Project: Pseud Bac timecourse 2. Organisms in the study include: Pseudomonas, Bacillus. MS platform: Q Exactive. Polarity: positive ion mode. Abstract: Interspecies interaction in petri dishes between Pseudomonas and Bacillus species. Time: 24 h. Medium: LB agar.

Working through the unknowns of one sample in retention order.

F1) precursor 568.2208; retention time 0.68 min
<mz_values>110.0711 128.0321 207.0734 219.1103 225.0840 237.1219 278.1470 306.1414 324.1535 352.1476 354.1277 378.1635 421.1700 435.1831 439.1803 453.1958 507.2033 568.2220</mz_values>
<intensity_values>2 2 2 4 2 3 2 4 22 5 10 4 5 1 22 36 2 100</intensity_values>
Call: Ion C22H35N5NaO11+, likely [M+Na]+ of C22H35N5O11; structure open. Estimated probability 0.89.
Fragment ions: m/z 110.0711 C5H8N3+; m/z 128.0321 C3H7NNaO3+; m/z 219.1103 C10H16N2NaO2+; m/z 324.1535 C13H23N3NaO5+; m/z 439.1803 C17H28N4NaO8+ loss of C5H7NO3; m/z 568.2220 C22H35N5NaO11+ precursor
Candidates for C22H35N5O11 [M+Na]+, with the chance of each: CC(C)C(NC(=O)C(N)CC(=O)O)C(=O)N1CCCC1C(=O)NC(CO)C(=O)NC(CCC(=O)O)C(=O)O (in silico) 12%; other 88%

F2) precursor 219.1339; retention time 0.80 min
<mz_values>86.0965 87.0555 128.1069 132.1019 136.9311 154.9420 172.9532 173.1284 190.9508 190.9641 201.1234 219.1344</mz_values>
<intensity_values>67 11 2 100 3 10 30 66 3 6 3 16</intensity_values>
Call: [M+H]+ of C9H18N2O4; a weak lead is Serylleucine, CC(C)CC(NC(=O)C(N)CO)C(=O)O or something close to it. Estimated probability 0.60.
Fragment ions: m/z 86.0965 C5H12N+ loss of C4H7NO4; m/z 87.0555 C3H7N2O+ loss of C6H12O3; m/z 132.1019 C6H14NO2+ loss of C3H5NO2; m/z 173.1284 C8H17N2O2+ loss of CH2O2; m/z 219.1344 C9H19N2O4+ precursor
Candidates for C9H18N2O4 [M+H]+, with the chance of each: Serylleucine, CC(C)CC(NC(=O)C(N)CO)C(=O)O 60%; Ser-Ile, CCC(C)C(NC(=O)C(N)CO)C(=O)O 5%; other 35%

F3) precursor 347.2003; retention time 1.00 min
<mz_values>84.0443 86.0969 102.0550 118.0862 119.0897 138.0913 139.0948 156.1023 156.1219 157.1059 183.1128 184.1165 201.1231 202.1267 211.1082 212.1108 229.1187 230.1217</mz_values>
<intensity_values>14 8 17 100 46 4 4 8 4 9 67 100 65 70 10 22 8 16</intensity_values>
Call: Ion C15H28N3O6+, likely [M+H]+ of C15H27N3O6; structure open. The selected precursor is its M+1 isotope peak. Estimated probability 0.76.

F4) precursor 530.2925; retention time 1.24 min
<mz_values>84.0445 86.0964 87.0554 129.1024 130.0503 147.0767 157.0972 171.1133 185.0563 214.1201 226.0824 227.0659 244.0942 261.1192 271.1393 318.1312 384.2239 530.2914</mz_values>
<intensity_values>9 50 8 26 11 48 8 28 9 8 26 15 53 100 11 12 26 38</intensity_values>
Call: [M+H]+ of C22H39N7O8; a weak lead is CCC(C)C(N)C(=O)NCC(=O)NC(C(=O)NC(CC(N)=O)C(=O)NC(CCC(N)=O)C(=O)O)C(C)C or something close to it. Estimated probability 0.51.
Fragment ions: m/z 84.0445 C4H6NO+; m/z 86.0964 C5H12N+; m/z 87.0554 C3H7N2O+; m/z 129.1024 C6H13N2O+; m/z 130.0503 C5H8NO3+; m/z 147.0767 C5H11N2O3+; m/z 157.0972 C7H13N2O2+; m/z 171.1133 C8H15N2O2+; m/z 227.0659 C9H11N2O5+; m/z 244.0942 C10H10N7O+; m/z 261.1192 C9H17N4O5+; m/z 384.2239 C17H30N5O5+ loss of C5H10N2O3; m/z 530.2914 C22H40N7O8+ precursor
Candidates for C22H39N7O8 [M+H]+, with the chance of each: CCC(C)C(N)C(=O)NCC(=O)NC(C(=O)NC(CC(N)=O)C(=O)NC(CCC(N)=O)C(=O)O)C(C)C 10%; CC(C)CC(N)C(=O)NCC(=O)NC(C(=O)NC(CC(N)=O)C(=O)NC(CCC(N)=O)C(=O)O)C(C)C (in silico) 3%; other 87%

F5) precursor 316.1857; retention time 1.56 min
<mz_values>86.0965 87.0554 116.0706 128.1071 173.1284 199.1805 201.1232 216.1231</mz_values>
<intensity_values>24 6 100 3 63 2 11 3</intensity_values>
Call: Ion C14H26N3O5+, likely [M+H]+ of C14H25N3O5; structure open. Class: Carboxylic acids and derivatives. Estimated probability 0.99.
Fragment ions: m/z 86.0965 C5H12N+; m/z 87.0554 C3H7N2O+; m/z 116.0706 C5H10NO2+; m/z 173.1284 C8H17N2O2+ loss of C6H9NO3; m/z 201.1232 C9H17N2O3+ loss of C5H9NO2
Candidates for C14H25N3O5 [M+H]+, with the chance of each: Ser-Ile-Pro, CCC(C)C(NC(=O)C(N)CO)C(=O)N1CCCC1C(=O)O 22%; Ser-Leu-Pro, CC(C)CC(NC(=O)C(N)CO)C(=O)N1CCCC1C(=O)O 17%; other 61%

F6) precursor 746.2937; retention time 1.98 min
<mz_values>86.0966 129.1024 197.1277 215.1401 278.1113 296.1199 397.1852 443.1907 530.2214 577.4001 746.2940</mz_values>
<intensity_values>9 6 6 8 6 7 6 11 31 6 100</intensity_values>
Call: Ion C31H45N7NaO13+, likely [M+Na]+ of C31H45N7O13; structure open. Another ion of the same compound would help confirm this. Estimated probability 0.78.
Fragment ions: m/z 86.0966 C5H12N+; m/z 129.1024 C6H13N2O+; m/z 197.1277 C10H17N2O2+; m/z 746.2940 C31H45N7NaO13+ precursor

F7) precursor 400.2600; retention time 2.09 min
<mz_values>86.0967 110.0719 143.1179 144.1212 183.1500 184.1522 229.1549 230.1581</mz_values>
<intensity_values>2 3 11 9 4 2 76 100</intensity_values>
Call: Best ion formula, uncertain: C23H34N3O3+. Much of the strong signal is not assigned to this ion.

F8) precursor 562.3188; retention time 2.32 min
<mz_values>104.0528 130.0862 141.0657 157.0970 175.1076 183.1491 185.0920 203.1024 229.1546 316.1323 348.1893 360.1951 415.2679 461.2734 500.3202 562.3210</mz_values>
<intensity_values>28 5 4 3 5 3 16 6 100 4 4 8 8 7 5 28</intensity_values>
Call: Ion C26H45N5NaO7+, likely [M+Na]+ of C26H45N5O7; structure open. This scan alone may not settle the call. Estimated probability 0.79.
Fragment ions: m/z 130.0862 C6H12NO2+; m/z 141.0657 C6H9N2O2+; m/z 175.1076 C7H15N2O3+; m/z 185.0920 C8H13N2O3+; m/z 203.1024 C8H15N2O4+; m/z 229.1546 C11H21N2O3+; m/z 360.1951 C24H26NO2+; m/z 500.3202 C25H43N5NaO4+ loss of CH2O3; m/z 562.3210 C26H45N5NaO7+ precursor
Candidates for C26H45N5O7 [M+Na]+, with the chance of each: CCC(C)C(N)C(=O)N1CCCC1C(=O)N1CCCC1C(=O)NC(CC(C)C)C(=O)NC(C(=O)O)C(C)O 19%; CCC(C)C(N)C(=O)N1CCCC1C(=O)N1CCCC1C(=O)NC(C(=O)NC(C(=O)O)C(C)O)C(C)CC (in silico) 4%; other 77%

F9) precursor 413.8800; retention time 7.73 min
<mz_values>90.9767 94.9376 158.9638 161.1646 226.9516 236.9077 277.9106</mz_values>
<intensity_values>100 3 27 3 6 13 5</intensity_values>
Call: Likely inorganic or metal-containing ion. Estimated probability 0.80.
